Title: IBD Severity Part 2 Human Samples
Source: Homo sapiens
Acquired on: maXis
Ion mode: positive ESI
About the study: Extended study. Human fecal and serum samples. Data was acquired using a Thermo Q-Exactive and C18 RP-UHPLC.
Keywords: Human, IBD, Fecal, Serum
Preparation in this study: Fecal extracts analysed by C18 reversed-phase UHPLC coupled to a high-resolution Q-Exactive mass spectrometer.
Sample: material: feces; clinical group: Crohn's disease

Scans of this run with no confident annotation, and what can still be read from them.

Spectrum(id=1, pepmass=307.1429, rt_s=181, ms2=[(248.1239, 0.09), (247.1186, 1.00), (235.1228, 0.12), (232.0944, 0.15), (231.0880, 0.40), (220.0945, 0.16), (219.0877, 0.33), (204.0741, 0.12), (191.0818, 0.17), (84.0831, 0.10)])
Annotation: Likely formula C14H18N4O4 ([M+H]+, ion C14H19N4O4+). (p = 0.77).
Peak assignments: 247.1186 = C12H15N4O2+ (loss of C2H4O2); 232.0944 = C11H12N4O2+•; 231.0880 = C11H11N4O2+ (loss of C3H8O2); 220.0945 = C10H12N4O2+•; 219.0877 = C10H11N4O2+ (loss of C4H8O2); 191.0818 = C10H11N2O2+

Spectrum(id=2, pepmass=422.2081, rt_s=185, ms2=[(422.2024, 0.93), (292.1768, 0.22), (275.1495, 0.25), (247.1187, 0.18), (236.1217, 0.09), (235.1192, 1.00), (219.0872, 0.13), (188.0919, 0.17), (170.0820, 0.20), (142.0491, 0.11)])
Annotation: Tentatively COc1cc2nc(N(C)CCCNC(=O)C(O)CCC(=O)O)nc(N)c2cc1OC (C19H27N5O6, [M+H]+). Class: Fatty Acyls. (p = 0.52).
Peak assignments: 422.2024 = C19H28N5O6+ (precursor); 292.1768 = C14H22N5O2+; 247.1187 = C12H15N4O2+; 235.1192 = C11H15N4O2+; 219.0872 = C10H11N4O2+; 142.0491 = C6H8NO3+
Candidates for C19H27N5O6 [M+H]+, with the chance of each: 0.52 COc1cc2nc(N(C)CCCNC(=O)C(O)CCC(=O)O)nc(N)c2cc1OC; 0.48 not listed

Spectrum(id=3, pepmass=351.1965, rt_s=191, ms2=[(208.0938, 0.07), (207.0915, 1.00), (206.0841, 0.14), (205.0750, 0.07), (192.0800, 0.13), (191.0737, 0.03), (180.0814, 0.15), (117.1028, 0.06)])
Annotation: Likely formula C19H22N6O ([M+H]+, ion C19H23N6O+). (p = 0.78).
Peak assignments: 207.0915 = C14H11N2+; 206.0841 = C14H10N2+•; 205.0750 = C14H9N2+; 192.0800 = C14H10N+; 180.0814 = C13H10N+; 117.1028 = C5H13N2O+
Candidates for C19H22N6O [M+H]+, with the chance of each: 0.17 CC(C)C(NCc1ccc(-c2ccccc2-c2nn[nH]n2)cc1)C(N)=O (in silico); 0.83 not listed

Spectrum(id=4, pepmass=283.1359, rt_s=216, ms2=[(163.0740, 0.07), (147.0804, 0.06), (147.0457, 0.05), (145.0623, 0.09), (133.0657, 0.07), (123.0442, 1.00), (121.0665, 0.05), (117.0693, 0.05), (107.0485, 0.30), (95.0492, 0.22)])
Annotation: Tentatively Oc1ccc(C2Oc3ccc(O)cc3C3CCCC32)cc1 (C18H18O3, [M+H]+). (p = 0.58).
Peak assignments: 147.0804 = C10H11O+; 123.0442 = C7H7O2+; 117.0693 = C9H9+; 107.0485 = C7H7O+; 95.0492 = C6H7O+
Candidates for C18H18O3 [M+H]+, with the chance of each: 0.58 Oc1ccc(C2Oc3ccc(O)cc3C3CCCC32)cc1; 0.07 5,6,6a,7,8,12b-hexahydrobenzo[g]phenanthrene-2,3,10-triol, Oc1ccc2c(c1)CCC1CCc3cc(O)c(O)cc3C21; 0.06 Oc1cccc(C2Oc3ccc(O)cc3C3CCCC32)c1; 0.29 not listed

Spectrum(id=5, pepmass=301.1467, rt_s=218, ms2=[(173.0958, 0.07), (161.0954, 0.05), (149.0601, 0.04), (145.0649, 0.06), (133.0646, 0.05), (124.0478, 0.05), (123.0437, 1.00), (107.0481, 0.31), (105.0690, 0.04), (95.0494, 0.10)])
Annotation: Likely formula C18H20O4 ([M+H]+, ion C18H21O4+). (p = 0.71).
Peak assignments: 173.0958 = C12H13O+; 161.0954 = C11H13O+; 149.0601 = C9H9O2+; 145.0649 = C10H9O+; 133.0646 = C9H9O+; 123.0437 = C7H7O2+; 107.0481 = C7H7O+; 105.0690 = C8H9+; 95.0494 = C6H7O+
Candidates, with the chance of each: 0.15 Oc1cccc(CC2COCC2Cc2cc(O)ccc2O)c1 as [M+H]+ (in silico); 0.04 6-Hydroxyenterodiol, OCC(Cc1cccc(O)c1)C(CO)Cc1cc(O)ccc1O as [M+H-H2O]+; 0.81 not listed

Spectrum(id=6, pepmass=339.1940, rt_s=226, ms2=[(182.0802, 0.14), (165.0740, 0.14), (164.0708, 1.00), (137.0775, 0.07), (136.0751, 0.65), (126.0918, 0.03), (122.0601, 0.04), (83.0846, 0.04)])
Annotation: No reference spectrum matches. Formula candidates: C17H27N2O5+, score 0.38.

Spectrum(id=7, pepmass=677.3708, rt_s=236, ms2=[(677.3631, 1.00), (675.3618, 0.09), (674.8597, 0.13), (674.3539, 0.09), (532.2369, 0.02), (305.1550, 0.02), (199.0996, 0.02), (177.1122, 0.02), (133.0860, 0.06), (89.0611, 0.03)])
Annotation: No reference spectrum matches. Formula: undetermined. Low-mass fragments fit 133.0860 C6H13O3+.

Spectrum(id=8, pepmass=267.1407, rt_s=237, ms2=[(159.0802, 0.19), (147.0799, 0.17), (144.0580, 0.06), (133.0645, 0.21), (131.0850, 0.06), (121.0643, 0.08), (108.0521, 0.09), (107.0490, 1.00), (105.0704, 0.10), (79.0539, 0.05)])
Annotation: Likely formula C18H18O2 ([M+H]+, ion C18H19O2+). (p = 0.76).
Peak assignments: 159.0802 = C11H11O+; 147.0799 = C10H11O+; 133.0645 = C9H9O+; 131.0850 = C10H11+; 121.0643 = C8H9O+; 107.0490 = C7H7O+; 105.0704 = C8H9+; 79.0539 = C6H7+
Candidates for C18H18O2 [M+H]+, with the chance of each: 0.08 4b,5,6,10b,11,12-hexahydrochrysene-2,8-diol, Oc1ccc2c(c1)CCC1c3ccc(O)cc3CCC21; 0.05 Oc1ccc2c(c1)CCC1(C2)Cc2ccc(O)cc2C1; 0.04 Oc1ccc2c(c1)CC1(CC2)Cc2ccc(O)cc2C1; 0.83 not listed
